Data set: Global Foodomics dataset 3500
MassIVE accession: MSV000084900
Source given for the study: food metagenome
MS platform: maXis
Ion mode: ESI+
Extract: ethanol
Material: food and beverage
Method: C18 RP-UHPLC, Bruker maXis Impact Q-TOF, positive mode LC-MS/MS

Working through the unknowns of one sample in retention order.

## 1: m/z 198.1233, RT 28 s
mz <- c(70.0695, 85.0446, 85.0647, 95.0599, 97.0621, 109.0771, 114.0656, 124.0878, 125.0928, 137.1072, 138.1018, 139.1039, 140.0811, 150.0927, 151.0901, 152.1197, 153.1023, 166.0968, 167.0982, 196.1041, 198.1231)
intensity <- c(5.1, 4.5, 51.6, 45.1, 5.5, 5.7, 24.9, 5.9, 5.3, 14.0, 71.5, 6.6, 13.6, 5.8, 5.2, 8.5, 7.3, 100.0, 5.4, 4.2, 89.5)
assignment <- c(NA, NA, "C5H9O+", "C5H7N2+", NA, NA, "C4H8N3O+ loss of C5H8O", NA, NA, "C8H13N2+ loss of CH3NO2", "C7H12N3+ loss of C2H4O2", NA, "C6H10N3O+ loss of C3H6O", NA, NA, NA, "C8H13N2O+ loss of CH3NO", "C8H12N3O+ loss of CH4O", NA, NA, "C9H16N3O2+ (precursor)")
Result: Likely formula C9H15N3O2 ([M+H]+, ion C9H16N3O2+). (p = 0.81)

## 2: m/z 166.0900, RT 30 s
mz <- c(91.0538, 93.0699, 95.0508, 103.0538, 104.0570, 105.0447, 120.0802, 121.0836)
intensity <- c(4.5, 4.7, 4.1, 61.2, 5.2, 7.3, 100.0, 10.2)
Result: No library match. No confident formula.

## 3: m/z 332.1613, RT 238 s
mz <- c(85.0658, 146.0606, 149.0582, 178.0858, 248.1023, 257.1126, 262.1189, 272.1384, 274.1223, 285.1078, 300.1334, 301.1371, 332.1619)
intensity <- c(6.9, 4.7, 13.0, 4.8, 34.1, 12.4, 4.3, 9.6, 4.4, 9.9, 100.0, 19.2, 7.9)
assignment <- c(NA, "C9H8NO+", "C7H7N3O+•", "C10H12NO2+", "C12H14N3O3+ loss of C5H8O", NA, NA, "C15H18N3O2+ loss of C2H4O2", NA, NA, "C16H18N3O3+ loss of CH4O", NA, "C17H22N3O4+ (precursor)")
Result: Ion formula probably C17H22N3O4+. (p = 0.70)

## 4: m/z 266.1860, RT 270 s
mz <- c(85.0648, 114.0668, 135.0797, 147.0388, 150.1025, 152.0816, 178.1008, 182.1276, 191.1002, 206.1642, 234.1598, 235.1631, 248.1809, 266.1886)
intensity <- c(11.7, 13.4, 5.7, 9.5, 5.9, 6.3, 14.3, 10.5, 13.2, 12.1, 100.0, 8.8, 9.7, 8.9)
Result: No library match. Ranked ion formulas (unconfirmed): C14H24N3O2+ 0.50. Precursor loses CH4O to 234.1598, C2H4O2 to 206.1642. Low-mass fragments fit 152.0816 C7H10N3O+, 85.0648 C5H9O+.

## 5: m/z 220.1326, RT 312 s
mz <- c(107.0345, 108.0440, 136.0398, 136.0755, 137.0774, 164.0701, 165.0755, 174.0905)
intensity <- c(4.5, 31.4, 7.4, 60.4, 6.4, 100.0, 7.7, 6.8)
assignment <- c(NA, "C6H6NO+", "C7H6NO2+ loss of C6H12", "C8H10NO+ loss of C5H8O", NA, "C9H10NO2+ loss of C4H8", NA, "C11H12NO+ loss of C2H6O")
Result: Likely formula C13H17NO2 ([M+H]+, ion C13H18NO2+). (p = 0.75)

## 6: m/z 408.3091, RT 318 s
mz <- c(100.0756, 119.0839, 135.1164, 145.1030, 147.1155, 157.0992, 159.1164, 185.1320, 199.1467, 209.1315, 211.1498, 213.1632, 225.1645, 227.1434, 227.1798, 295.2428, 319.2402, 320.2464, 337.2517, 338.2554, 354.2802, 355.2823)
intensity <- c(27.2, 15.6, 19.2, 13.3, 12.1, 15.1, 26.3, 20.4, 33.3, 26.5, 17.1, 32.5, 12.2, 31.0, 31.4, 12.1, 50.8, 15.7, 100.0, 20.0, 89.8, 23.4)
assignment <- c("C5H10NO+", NA, "C10H15+", NA, "C11H15+", NA, "C12H15+", "C14H17+", "C15H19+", "C16H17+", NA, "C16H21+", NA, NA, NA, NA, "C24H31+ loss of H11NO4", NA, "C24H33O+ loss of H9NO3", NA, NA, NA)
Result: Likely formula C24H41NO4 ([M+H]+, ion C24H42NO4+). Likely class: Steroids and steroid derivatives. (p = 0.89).
Candidates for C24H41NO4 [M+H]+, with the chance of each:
  CC(CCC(N)=O)C1CCC2C3C(O)CC4CC(O)CCC4(C)C3CC(O)C12C, p=45%
  CC(CCC(=O)O)C1CCC2C3C(O)CC4CC(N)CCC4(C)C3CC(O)C12C, p=5%
  something else, p=50%

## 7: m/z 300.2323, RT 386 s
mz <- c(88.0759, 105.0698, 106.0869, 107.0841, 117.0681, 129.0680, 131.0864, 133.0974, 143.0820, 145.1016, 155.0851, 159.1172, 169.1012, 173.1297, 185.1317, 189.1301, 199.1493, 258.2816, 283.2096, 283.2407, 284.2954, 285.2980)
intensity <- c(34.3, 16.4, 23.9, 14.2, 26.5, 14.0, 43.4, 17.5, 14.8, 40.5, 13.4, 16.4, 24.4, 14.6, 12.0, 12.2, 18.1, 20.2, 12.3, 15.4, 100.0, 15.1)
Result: Ion formula C20H30NO+; adduct and structure open. Some main peaks are unassigned, so the spectrum may be mixed.

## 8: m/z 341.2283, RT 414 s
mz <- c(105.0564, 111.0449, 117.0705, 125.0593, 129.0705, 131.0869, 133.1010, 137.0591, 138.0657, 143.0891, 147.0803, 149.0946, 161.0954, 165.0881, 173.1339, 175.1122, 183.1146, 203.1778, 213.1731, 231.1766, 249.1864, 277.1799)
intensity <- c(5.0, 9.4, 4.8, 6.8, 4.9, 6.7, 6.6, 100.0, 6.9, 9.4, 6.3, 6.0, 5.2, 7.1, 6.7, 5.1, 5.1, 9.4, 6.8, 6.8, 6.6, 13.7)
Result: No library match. No confident formula. Low-mass fragments fit 138.0657 C6H8N3O+, 133.1010 C10H13+, 125.0593 C7H9O2+.
